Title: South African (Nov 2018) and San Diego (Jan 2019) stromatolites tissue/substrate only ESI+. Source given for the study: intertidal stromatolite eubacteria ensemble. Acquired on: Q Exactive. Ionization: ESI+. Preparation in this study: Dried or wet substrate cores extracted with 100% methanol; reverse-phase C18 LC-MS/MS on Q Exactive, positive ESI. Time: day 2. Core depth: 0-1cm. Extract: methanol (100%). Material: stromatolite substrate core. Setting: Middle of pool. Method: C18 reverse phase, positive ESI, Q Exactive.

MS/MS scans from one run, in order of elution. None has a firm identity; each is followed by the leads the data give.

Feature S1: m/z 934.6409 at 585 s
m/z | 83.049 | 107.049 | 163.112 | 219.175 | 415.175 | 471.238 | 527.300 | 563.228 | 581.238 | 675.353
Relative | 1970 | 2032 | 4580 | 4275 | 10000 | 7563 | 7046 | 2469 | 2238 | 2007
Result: [M+NH4]+ of C56H84O10, probably CC(C)(C)c1cc(CCC(=O)OCC(CO)(COC(=O)CCc2cc(C(C)(C)C)c(O)c(C(C)(C)C)c2)COC(=O)CCc2cc(C(C)(C)C)c(O)c(C(C)(C)C)c2)cc(C(C)(C)C)c1O.
Chance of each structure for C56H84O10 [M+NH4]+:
  CC(C)(C)c1cc(CCC(=O)OCC(CO)(COC(=O)CCc2cc(C(C)(C)C)c(O)c(C(C)(C)C)c2)COC(=O)CCc2cc(C(C)(C)C)c(O)c(C(C)(C)C)c2)cc(C(C)(C)C)c1O (0.75)
  other (0.25)
Annotated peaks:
  83.049 C5H7O+
  107.049 C7H7O+ hydroxybenzyl
  163.112 C11H15O+
  219.175 C15H23O+ (piece *Cc1cc(C(C)(C)C)c(O)c(C(C)(C)C)c1)
  415.175 C23H27O7+
  471.238 C27H35O7+
  527.300 C31H43O7+
  581.238 C32H37O10+

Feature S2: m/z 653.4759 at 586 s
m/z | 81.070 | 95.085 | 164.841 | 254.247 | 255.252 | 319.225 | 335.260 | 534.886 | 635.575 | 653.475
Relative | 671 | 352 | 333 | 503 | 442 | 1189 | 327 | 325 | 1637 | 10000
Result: Ion formula probably C39H66NaO6+. This ion alone may not settle the call.

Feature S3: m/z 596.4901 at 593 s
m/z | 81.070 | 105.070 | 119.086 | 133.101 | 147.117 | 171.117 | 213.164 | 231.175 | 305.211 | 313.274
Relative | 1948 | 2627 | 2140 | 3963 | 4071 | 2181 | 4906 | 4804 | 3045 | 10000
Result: Ranked ion formulas (unconfirmed): C35H66NO6+, score 0.67. If right, neutral C35H62O6, [M+NH4]+. Assuming C35H66NO6+: peaks explained: 313.274 C19H37O3+, 305.211 C19H29O3+, 231.175 C16H23O+, 213.164 C16H21+, 171.117 C13H15+, 147.117 C11H15+, 133.101 C10H13+, 119.086 C9H11+, 105.070 C8H9+, 81.070 C6H9+.

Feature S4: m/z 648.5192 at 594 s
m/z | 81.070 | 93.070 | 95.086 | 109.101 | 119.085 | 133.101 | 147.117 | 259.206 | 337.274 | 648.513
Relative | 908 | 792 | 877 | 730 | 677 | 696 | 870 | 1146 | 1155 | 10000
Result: Ranked ion formulas (unconfirmed): C39H70NO6+, score 0.79. Assuming C39H70NO6+: main product ions: 337.274 C21H37O3+, 259.206 C18H27O+, 147.117 C11H15+, 133.101 C10H13+, 119.085 C9H11+, 109.101 C8H13+, 95.086 C7H11+, 93.070 C7H9+, 81.070 C6H9+.

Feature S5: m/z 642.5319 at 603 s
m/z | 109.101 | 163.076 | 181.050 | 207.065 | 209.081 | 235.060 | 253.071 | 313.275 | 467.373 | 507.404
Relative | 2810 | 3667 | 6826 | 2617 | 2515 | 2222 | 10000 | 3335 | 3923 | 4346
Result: Ion formula probably C37H72NO7+. This scan alone may not settle the call.
Annotated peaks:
  109.101 C8H13+
  163.076 C10H11O2+
  181.050 C9H9O4+
  207.065 C11H11O4+
  209.081 C11H13O4+
  313.275 C19H37O3+
  467.373 C28H51O5+

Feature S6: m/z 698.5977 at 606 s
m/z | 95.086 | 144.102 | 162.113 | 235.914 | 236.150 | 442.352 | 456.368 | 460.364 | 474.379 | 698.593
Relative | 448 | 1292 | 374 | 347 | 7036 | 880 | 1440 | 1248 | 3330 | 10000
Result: Low-mass fragments fit 162.113 C7H16NO3+, 144.102 C7H14NO2+, 95.086 C7H11+.

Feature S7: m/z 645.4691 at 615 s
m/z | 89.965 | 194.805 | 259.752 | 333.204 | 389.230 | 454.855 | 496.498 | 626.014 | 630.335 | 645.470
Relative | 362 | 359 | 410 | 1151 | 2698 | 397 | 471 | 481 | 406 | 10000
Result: C37H66NaO7+; most likely C37H66O7 as [M+Na]+. No structure assigned.
Chance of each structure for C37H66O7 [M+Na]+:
  Bullatacin, CCCCCCCCCCC(O)C1CCC(C2CCC(C(O)CCCCCCCCCCC(O)CC3=CC(C)OC3=O)O2)O1 (0.19)
  other (0.81)
Annotated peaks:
  333.204 C18H30NaO4+
  389.230 C21H34NaO5+
  645.470 C37H66NaO7+ precursor

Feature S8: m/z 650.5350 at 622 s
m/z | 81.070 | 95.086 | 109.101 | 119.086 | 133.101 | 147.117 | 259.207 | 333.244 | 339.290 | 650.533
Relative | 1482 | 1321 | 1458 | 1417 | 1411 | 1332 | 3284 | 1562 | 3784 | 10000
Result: A weak lead: Cer 37:1;O5, C37H73NO6, [M+Na]+. This ion alone may not settle the call.
Annotated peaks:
  81.070 C6H9+
  95.086 C7H11+
  109.101 C8H13+
  119.086 C9H11+
  133.101 C10H13+
  147.117 C11H15+
  333.244 C21H33O3+
  339.290 C21H39O3+
  650.533 C37H73NNaO6+ precursor
